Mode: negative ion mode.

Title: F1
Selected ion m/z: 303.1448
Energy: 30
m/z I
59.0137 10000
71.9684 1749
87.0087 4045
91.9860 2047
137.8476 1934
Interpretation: Ion formula probably C14H23O7-. The spectrum may be mixed. tR 27.7 min.
Annotated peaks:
  59.0137 C2H3O2-
  87.0087 C3H3O3-

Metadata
Organism or sample type: Caenorhabditis elegans
Mass spectrometer: Thermo Orbitrap ID-X Tribrid
Study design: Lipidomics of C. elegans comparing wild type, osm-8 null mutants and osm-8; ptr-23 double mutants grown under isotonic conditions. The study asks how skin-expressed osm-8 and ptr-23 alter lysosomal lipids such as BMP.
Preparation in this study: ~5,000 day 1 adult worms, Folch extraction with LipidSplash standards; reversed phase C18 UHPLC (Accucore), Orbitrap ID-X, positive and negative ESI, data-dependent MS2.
Time: day 1 adult
Medium: NGM plates with OP50, 51 mM NaCl
Material: whole worms (day 1 adults)
Method: negative mode lipidomics, C18
Genotype: wild type
Study: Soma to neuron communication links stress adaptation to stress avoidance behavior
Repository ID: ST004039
